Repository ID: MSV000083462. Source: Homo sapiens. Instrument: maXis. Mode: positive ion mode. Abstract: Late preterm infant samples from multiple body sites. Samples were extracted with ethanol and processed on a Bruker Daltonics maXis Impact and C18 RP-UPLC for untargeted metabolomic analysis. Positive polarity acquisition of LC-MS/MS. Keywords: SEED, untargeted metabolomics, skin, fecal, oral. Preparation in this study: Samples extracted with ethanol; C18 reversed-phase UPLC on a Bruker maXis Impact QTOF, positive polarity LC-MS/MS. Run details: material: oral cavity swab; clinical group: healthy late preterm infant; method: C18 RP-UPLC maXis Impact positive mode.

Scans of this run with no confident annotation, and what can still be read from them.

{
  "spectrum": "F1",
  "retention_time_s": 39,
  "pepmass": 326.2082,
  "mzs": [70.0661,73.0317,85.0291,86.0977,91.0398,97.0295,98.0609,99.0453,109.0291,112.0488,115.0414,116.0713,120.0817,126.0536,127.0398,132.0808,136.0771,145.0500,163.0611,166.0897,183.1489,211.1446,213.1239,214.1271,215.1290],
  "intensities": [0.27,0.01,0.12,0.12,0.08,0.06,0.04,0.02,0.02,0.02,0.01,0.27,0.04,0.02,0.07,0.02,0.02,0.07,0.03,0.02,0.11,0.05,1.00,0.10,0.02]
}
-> Tentatively Ile-Pro-Pro, CCC(C)C(N)C(=O)N1CCCC1C(=O)N1CCCC1C(=O)O or a related isomer (C16H27N3O4, [M+H]+). Likely class: Polypeptides. Confidence 0.52.
Structure candidates for C16H27N3O4 [M+H]+, most likely first: 34% Ile-Pro-Pro, CCC(C)C(N)C(=O)N1CCCC1C(=O)N1CCCC1C(=O)O | 30% Leu-Pro-Pro, CC(C)CC(N)C(=O)N1CCCC1C(=O)N1CCCC1C(=O)O | 36% other
Peak assignments: m/z 213.1239 C10H17N2O3+ | m/z 211.1446 C11H19N2O2+ | m/z 183.1489 C10H19N2O+ | m/z 145.0500 C6H9O4+ | m/z 127.0398 C6H7O3+ | m/z 116.0713 C5H10NO2+ | m/z 97.0295 C5H5O2+ | m/z 91.0398 C3H7O3+ | m/z 86.0977 C5H12N+ | m/z 85.0291 C4H5O2+ | m/z 70.0661 C4H8N+

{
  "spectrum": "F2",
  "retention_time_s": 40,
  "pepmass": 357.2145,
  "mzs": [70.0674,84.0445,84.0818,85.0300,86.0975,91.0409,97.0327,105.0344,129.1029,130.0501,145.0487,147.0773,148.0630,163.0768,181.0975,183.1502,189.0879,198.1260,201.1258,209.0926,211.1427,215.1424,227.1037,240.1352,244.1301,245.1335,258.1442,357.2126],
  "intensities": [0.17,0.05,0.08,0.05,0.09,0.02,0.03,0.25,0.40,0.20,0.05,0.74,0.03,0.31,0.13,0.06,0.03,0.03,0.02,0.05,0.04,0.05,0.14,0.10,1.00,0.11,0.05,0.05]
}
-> Tentatively Ile-Pro-Gln, CCC(C)C(N)C(=O)N1CCCC1C(=O)NC(CCC(N)=O)C(=O)O or a related isomer (C16H28N4O5, [M+H]+). Confidence 0.52.
Structure candidates for C16H28N4O5 [M+H]+, most likely first: 38% Ile-Pro-Gln, CCC(C)C(N)C(=O)N1CCCC1C(=O)NC(CCC(N)=O)C(=O)O | 20% Leu-Pro-Gln, CC(C)CC(N)C(=O)N1CCCC1C(=O)NC(CCC(N)=O)C(=O)O | 42% other
Peak assignments: m/z 357.2126 precursor | m/z 258.1442 C11H20N3O4+ (C5H9NO lost) | m/z 244.1301 C10H18N3O4+ | m/z 240.1352 C11H18N3O3+ | m/z 227.1037 C10H15N2O4+ | m/z 209.0926 C10H13N2O3+ | m/z 183.1502 C10H19N2O+ | m/z 181.0975 C9H13N2O2+ | m/z 163.0768 C10H11O2+ | m/z 147.0773 C5H11N2O3+ | m/z 130.0501 C5H8NO3+ | m/z 129.1029 C6H13N2O+ | m/z 105.0344 C7H5O+ | m/z 86.0975 C5H12N+ | m/z 85.0300 C4H5O2+ | m/z 84.0818 C5H10N+ | m/z 84.0445 C4H6NO+

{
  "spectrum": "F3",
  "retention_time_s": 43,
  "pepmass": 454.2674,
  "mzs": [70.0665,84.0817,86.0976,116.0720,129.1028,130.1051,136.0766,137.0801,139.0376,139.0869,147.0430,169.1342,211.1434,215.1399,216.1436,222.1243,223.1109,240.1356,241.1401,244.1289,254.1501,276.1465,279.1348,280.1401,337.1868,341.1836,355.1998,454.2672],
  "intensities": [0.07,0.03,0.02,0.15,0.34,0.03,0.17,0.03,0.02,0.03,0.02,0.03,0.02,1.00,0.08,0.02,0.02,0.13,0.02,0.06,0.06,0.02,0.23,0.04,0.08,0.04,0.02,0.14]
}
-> Likely formula C21H35N5O6 ([M+H]+, ion C21H36N5O6+). Likely class: Polypeptides. A better scan would help confirm this. Confidence 0.92.
Structure candidates for C21H35N5O6 [M+H]+, most likely first: 20% CC(C)C(NC(=O)C1CCCN1C(=O)C(CCCCN)NC(=O)C1CCC(=O)N1)C(=O)O (in silico) | 80% other
Peak assignments: m/z 454.2672 precursor | m/z 337.1868 C16H25N4O4+ | m/z 240.1356 C11H18N3O3+ | m/z 215.1399 C10H19N2O3+ | m/z 136.0766 C8H10NO+ | m/z 129.1028 C6H13N2O+ | m/z 116.0720 C5H10NO2+ | m/z 70.0665 C4H8N+

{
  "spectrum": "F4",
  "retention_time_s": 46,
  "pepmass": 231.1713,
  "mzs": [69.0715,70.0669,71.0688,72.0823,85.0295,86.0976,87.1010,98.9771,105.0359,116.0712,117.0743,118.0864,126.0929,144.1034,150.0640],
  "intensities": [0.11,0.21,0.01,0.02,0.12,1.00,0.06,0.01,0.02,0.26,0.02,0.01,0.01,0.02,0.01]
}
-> Tentatively H-Ile-Val-OH, CCC(C)C(N)C(=O)NC(C(=O)O)C(C)C or a related isomer (C11H22N2O3, [M+H]+). Likely class: Carboxylic acids and derivatives. Confidence 0.58.
Structure candidates for C11H22N2O3 [M+H]+, most likely first: 11% H-Ile-Val-OH, CCC(C)C(N)C(=O)NC(C(=O)O)C(C)C | 9% Leucylvaline, CC(C)CC(N)C(=O)NC(C(=O)O)C(C)C | 80% other
Peak assignments: m/z 116.0712 C5H10NO2+ | m/z 86.0976 C5H12N+ | m/z 85.0295 C4H5O2+ | m/z 70.0669 C4H8N+ | m/z 69.0715 C5H9+

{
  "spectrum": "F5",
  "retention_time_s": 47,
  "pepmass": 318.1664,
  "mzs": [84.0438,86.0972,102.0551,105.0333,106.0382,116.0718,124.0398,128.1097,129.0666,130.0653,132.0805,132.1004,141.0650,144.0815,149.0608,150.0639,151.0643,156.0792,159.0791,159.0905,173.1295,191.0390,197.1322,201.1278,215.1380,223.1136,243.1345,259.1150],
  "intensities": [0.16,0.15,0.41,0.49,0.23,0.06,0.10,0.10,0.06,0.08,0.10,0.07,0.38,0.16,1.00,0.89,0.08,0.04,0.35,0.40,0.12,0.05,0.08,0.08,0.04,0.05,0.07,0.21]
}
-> Tentative composition C13H24N3O6+. The call may need more than this one scan. Confidence 0.62.
Peak assignments: m/z 243.1345 C11H19N2O4+ (C2H5NO2 lost) | m/z 173.1295 C8H17N2O2+ | m/z 159.0791 C6H11N2O3+ | m/z 149.0608 C9H9O2+ | m/z 144.0815 C10H10N+ | m/z 132.0805 C9H10N+ | m/z 130.0653 C9H8N+ | m/z 129.0666 C5H9N2O2+ | m/z 124.0398 C6H6NO2+ | m/z 116.0718 C5H10NO2+ | m/z 105.0333 C7H5O+ | m/z 102.0551 C4H8NO2+ | m/z 86.0972 C5H12N+ | m/z 84.0438 C4H6NO+

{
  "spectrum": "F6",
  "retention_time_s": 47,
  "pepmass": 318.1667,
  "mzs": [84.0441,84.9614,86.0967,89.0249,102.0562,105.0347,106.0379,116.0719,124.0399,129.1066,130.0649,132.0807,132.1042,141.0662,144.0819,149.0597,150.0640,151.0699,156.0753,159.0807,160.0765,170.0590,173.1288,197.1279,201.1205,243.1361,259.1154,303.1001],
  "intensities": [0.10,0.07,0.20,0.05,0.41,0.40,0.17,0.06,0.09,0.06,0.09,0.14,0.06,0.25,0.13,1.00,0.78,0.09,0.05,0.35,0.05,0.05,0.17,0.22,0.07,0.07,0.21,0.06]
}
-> Tentative composition C13H24N3O6+. The call may need more than this one scan. Confidence 0.67.
Peak assignments: m/z 243.1361 C11H19N2O4+ (C2H5NO2 lost) | m/z 197.1279 C10H17N2O2+ | m/z 173.1288 C8H17N2O2+ | m/z 160.0765 C10H10NO+ | m/z 159.0807 C11H11O+ | m/z 149.0597 C9H9O2+ | m/z 144.0819 C10H10N+ | m/z 141.0662 C6H9N2O2+ | m/z 132.1042 C6H14NO2+ | m/z 132.0807 C9H10N+ | m/z 130.0649 C9H8N+ | m/z 124.0399 C6H6NO2+ | m/z 116.0719 C5H10NO2+ | m/z 105.0347 C7H5O+ | m/z 102.0562 C4H8NO2+ | m/z 89.0249 C3H5O3+ | m/z 86.0967 C5H12N+ | m/z 84.0441 C4H6NO+

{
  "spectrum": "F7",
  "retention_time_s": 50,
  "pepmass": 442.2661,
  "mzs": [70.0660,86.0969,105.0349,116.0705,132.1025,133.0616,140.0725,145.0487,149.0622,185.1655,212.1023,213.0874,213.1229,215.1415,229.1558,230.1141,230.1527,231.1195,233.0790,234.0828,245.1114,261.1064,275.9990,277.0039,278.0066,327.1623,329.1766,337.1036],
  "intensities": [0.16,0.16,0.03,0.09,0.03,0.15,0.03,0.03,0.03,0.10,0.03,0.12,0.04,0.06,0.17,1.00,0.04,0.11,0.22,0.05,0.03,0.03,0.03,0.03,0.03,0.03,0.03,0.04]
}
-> Likely formula C20H35N5O6 ([M+H]+, ion C20H36N5O6+). A better scan would help confirm this. Confidence 0.75.
Structure candidates for C20H35N5O6 [M+H]+, most likely first: 8% CCC(C)C(N)C(=O)NC(C(=O)N1CCCC1C(=O)NC(CC(N)=O)C(=O)O)C(C)C (in silico) | 4% CC(C)CC(N)C(=O)NC(C(=O)N1CCCC1C(=O)NC(CC(N)=O)C(=O)O)C(C)C (in silico) | 88% other
Peak assignments: m/z 233.0790 C8H13N2O6+ | m/z 230.1141 C9H16N3O4+ | m/z 229.1558 C11H21N2O3+ | m/z 215.1415 C10H19N2O3+ | m/z 213.0874 C9H13N2O4+ | m/z 185.1655 C10H21N2O+ | m/z 133.0616 C4H9N2O3+ | m/z 116.0705 C5H10NO2+ | m/z 86.0969 C5H12N+ | m/z 70.0660 C4H8N+

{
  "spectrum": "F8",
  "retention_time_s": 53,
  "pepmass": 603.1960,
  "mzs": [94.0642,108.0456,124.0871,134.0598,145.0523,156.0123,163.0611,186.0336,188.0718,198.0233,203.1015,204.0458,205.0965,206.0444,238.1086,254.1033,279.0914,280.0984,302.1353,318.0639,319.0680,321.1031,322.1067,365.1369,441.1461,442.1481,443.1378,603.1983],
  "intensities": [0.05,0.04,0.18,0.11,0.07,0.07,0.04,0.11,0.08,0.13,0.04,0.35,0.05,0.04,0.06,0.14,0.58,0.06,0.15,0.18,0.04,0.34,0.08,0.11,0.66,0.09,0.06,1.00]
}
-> Tentatively Cc1cc(C)nc(NS(=O)(=O)c2ccc(NC3OC(CO)C(OC4OC(CO)C(O)C(O)C4O)C(O)C3O)cc2)n1 or a related isomer (C24H34N4O12S, [M+H]+). Likely class: Benzene and substituted derivatives. Confidence 0.61.
Structure candidates for C24H34N4O12S [M+H]+, most likely first: 61% Cc1cc(C)nc(NS(=O)(=O)c2ccc(NC3OC(CO)C(OC4OC(CO)C(O)C(O)C4O)C(O)C3O)cc2)n1 | 39% other
Peak assignments: m/z 603.1983 precursor | m/z 238.1086 C12H16NO4+ | m/z 198.0233 C8H8NO3S+ | m/z 188.0718 C11H10NO2+ | m/z 156.0123 C6H6NO2S+ | m/z 145.0523 C7H5N4+ | m/z 124.0871 C6H10N3+ | m/z 108.0456 C6H6NO+ | m/z 94.0642 C6H8N+
